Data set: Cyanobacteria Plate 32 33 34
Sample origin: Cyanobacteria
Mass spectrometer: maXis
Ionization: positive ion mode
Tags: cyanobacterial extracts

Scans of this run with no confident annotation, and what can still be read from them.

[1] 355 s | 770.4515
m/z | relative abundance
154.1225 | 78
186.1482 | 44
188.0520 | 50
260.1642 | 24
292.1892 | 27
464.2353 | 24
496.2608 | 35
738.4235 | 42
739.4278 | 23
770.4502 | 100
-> Tentative composition C41H64N5O7S+. Confidence 0.64.
Assigned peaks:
770.4502: precursor
738.4235: C40H60N5O6S+
260.1642: C16H22NO2+
186.1482: C10H20NO2+
154.1225: C9H16NO+

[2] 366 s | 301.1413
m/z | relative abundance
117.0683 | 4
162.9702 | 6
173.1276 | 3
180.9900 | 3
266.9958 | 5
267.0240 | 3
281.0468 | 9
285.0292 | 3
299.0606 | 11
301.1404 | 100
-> Ion formula C16H22NaO4+; adduct and structure open. A better scan would help confirm this.

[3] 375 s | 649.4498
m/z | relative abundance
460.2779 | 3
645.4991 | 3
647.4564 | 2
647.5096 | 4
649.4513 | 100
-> Tentative composition C32H66NaO11+. This ion alone may not settle the call.

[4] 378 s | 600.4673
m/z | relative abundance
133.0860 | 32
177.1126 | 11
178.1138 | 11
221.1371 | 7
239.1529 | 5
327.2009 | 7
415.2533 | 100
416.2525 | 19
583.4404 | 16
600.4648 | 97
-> Likely Polidocanol, CCCCCCCCCCCCOCCOCCOCCOCCOCCOCCOCCOCCOCCO or a close isomer (C30H62O10, [M+NH4]+). Confidence 0.83.
Assigned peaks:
600.4648: precursor
583.4404: C30H63O10+
415.2533: C18H39O10+
327.2009: C14H31O8+
221.1371: C10H21O5+
177.1126: C8H17O4+
133.0860: C6H13O3+
Chance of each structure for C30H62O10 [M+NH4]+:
Polidocanol, CCCCCCCCCCCCOCCOCCOCCOCCOCCOCCOCCOCCOCCO, p=0.83
something else, p=0.17

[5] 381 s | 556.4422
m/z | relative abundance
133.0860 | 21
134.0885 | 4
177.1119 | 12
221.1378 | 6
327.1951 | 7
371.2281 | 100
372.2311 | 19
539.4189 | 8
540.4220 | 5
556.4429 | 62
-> [M+NH4]+ of C28H58O9; a weak lead is Octaethylene glycol monododecyl ether, CCCCCCCCCCCCOCCOCCOCCOCCOCCOCCOCCOCCO or something close to it. Confidence 0.69.
Assigned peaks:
556.4429: precursor
371.2281: C16H35O9+
221.1378: C10H21O5+
177.1119: C8H17O4+
133.0860: C6H13O3+
Chance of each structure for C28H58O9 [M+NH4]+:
Octaethylene glycol monododecyl ether, CCCCCCCCCCCCOCCOCCOCCOCCOCCOCCOCCOCCO, p=0.69
something else, p=0.31

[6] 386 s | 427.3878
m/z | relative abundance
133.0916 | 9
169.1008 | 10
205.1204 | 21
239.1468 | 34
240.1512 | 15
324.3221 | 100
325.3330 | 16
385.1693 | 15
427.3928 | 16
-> Ion formula C25H51N2O3+; adduct and structure open. A better scan would help confirm this. Some main peaks are unassigned, so the spectrum may be mixed.

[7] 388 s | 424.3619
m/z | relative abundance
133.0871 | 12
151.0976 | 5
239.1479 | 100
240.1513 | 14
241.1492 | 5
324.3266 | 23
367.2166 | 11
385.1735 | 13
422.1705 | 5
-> Tentative composition C22H50NO6+. A better scan would help confirm this. Confidence 0.84.
Assigned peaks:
324.3266: C21H42NO+
239.1479: C10H23O6+

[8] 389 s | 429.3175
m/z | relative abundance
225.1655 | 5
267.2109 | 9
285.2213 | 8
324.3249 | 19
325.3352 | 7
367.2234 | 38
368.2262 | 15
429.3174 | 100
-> Tentative composition C22H46NaO6+. This ion alone may not settle the call.
